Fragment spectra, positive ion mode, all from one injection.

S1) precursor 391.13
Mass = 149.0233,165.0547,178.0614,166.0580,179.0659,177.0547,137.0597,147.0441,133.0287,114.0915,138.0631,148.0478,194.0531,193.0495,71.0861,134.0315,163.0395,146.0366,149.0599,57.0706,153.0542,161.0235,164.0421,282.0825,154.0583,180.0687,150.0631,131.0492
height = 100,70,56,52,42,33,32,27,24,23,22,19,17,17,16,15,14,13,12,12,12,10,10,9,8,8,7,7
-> By mass alone: 114.0915 C6H12NO+, 71.0861 C5H11+, 57.0706 C4H9+. Eluted at 165 s.

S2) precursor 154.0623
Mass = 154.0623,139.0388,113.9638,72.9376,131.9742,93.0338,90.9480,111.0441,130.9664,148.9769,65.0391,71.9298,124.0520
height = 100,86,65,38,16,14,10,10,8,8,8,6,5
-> By mass alone: 111.0441 C6H7O2+, 93.0338 C6H5O+, 65.0391 C5H5+. Eluted at 217 s.

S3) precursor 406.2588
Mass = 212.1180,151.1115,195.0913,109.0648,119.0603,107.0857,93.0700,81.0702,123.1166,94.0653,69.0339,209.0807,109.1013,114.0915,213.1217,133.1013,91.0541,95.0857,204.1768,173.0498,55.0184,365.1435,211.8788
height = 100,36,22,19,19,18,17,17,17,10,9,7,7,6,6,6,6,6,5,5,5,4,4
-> By mass alone: 123.1166 C9H15+, 119.0603 C7H7N2+, 114.0915 C6H12NO+, 109.1013 C8H13+, 109.0648 C7H9O+, 107.0857 C8H11+, 95.0857 C7H11+, 94.0653 C6H8N+, 93.0700 C7H9+, 91.0541 C7H7+, 81.0702 C6H9+, 69.0339 C4H5O+. Eluted at 266 s.

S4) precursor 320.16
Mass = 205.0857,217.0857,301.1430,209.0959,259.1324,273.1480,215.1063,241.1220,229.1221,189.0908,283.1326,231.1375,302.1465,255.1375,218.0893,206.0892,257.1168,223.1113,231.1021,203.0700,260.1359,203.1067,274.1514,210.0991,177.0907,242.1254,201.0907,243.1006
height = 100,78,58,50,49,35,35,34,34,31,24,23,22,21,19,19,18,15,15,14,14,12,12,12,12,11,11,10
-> Reads as metal adduct ion. Confidence 0.57. Eluted at 189 s.

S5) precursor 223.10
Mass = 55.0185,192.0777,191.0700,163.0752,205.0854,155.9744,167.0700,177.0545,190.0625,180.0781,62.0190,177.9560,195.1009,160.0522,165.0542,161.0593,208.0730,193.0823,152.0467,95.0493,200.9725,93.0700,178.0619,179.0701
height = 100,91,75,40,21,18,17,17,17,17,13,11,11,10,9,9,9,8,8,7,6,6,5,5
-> By mass alone: 93.0700 C7H9+. Eluted at 194 s.

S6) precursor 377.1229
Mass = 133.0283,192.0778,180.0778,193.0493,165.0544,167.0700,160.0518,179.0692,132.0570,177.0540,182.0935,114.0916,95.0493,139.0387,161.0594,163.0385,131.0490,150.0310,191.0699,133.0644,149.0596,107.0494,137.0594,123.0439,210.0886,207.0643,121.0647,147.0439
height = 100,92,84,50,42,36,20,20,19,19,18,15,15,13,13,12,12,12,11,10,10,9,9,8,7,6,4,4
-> By mass alone: 114.0916 C6H12NO+, 107.0494 C7H7O+, 95.0493 C6H7O+. Eluted at 174 s.

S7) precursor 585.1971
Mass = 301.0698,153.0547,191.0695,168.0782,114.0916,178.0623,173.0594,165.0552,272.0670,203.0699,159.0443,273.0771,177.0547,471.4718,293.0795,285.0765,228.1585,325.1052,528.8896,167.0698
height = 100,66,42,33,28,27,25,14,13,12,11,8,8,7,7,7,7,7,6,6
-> By mass alone: 153.0547 C8H9O3+, 114.0916 C6H12NO+. Eluted at 164 s.

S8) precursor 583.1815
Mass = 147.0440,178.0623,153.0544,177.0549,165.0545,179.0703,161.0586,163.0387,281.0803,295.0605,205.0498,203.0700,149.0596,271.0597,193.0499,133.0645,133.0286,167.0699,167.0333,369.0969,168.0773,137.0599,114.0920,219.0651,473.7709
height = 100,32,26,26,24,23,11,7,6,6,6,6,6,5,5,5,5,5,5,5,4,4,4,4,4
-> Unassigned. Eluted at 189 s.

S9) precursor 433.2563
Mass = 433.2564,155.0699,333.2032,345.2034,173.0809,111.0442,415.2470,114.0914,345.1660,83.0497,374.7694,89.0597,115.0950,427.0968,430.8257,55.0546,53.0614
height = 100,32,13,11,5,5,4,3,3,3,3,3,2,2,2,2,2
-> By mass alone: 114.0914 C6H12NO+, 111.0442 C6H7O2+, 89.0597 C4H9O2+, 83.0497 C5H7O+, 55.0546 C4H7+. Eluted at 208 s.

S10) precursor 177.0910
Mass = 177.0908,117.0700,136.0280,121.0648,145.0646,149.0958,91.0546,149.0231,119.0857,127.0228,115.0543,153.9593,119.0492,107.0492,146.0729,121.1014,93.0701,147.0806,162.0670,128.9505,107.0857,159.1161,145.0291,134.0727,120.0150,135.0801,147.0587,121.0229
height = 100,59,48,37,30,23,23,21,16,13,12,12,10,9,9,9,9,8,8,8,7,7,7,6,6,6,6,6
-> By mass alone: 121.0648 C8H9O+, 119.0857 C9H11+, 117.0700 C9H9+, 115.0543 C9H7+, 107.0857 C8H11+, 107.0492 C7H7O+, 93.0701 C7H9+, 91.0546 C7H7+. Possible markers: 91.0546 (benzyl or tropylium). Eluted at 262 s.

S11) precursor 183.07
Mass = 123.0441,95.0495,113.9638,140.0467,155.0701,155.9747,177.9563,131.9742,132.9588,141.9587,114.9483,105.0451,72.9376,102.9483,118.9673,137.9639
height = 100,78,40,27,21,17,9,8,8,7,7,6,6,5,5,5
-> By mass alone: 105.0451 C6H5N2+. Eluted at 264 s.

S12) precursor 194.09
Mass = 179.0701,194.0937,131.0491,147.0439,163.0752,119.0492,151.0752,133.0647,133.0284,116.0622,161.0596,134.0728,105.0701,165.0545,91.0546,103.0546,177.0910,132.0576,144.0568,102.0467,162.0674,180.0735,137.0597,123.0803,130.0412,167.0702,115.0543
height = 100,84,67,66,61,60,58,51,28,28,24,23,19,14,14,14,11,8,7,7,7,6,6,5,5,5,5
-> Unassigned. Eluted at 261 s.

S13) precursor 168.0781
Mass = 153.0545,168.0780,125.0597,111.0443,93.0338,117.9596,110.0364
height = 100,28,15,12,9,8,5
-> By mass alone: 125.0597 C7H9O2+, 111.0443 C6H7O2+, 93.0338 C6H5O+. Eluted at 262 s.

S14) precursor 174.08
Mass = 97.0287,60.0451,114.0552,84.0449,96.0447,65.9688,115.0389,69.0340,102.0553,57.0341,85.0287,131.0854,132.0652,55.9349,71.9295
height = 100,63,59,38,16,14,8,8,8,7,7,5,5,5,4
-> No annotation. Eluted at 105 s.

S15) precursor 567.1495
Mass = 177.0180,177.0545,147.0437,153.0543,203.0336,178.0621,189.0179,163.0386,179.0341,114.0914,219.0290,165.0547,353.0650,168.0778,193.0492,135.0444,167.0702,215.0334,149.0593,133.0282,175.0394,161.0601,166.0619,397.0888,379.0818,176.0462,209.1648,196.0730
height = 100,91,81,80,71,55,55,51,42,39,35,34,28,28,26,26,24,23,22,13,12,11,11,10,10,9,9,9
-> By mass alone: 114.0914 C6H12NO+. Eluted at 185 s.

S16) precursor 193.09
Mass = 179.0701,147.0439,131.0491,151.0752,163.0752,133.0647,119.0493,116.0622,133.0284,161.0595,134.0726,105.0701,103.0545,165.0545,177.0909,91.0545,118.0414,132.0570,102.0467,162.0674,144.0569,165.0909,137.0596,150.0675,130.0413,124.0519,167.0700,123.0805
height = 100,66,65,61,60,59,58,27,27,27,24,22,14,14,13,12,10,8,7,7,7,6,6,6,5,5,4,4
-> No confident match or formula. Eluted at 262 s.

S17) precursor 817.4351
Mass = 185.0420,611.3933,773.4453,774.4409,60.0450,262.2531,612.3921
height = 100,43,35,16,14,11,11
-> By mass alone: 60.0450 C2H6NO+. Eluted at 191 s.

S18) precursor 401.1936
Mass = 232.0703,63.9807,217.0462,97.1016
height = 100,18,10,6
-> By mass alone: 97.1016 C7H13+. Eluted at 255 s.

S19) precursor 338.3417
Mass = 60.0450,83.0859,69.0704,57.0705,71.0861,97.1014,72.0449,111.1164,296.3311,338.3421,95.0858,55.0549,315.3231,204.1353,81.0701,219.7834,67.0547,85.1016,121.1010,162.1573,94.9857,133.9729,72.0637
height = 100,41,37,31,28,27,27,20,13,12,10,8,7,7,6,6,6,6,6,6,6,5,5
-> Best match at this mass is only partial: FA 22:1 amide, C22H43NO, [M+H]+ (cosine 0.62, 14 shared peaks). By mass alone: 111.1164 C8H15+, 97.1014 C7H13+, 95.0858 C7H11+, 85.1016 C6H13+, 83.0859 C6H11+, 81.0701 C6H9+, 72.0449 C3H6NO+, 71.0861 C5H11+, 69.0704 C5H9+, 67.0547 C5H7+, 60.0450 C2H6NO+, 57.0705 C4H9+, 55.0549 C4H7+. Eluted at 49 s.

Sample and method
Organism: Euphorbiaceae
Mass spectrometer: Q-Exactive Plus
Preparation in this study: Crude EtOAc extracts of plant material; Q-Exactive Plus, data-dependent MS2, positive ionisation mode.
Material: plant crude extract
Extract: ethyl acetate
Method: Q-Exactive Plus, ddMS2, positive mode
Setting: New Caledonia
Study: New Caledonian Euphorbiaceae part1
Keywords: euphorbiaceae, new-caledonia
Repository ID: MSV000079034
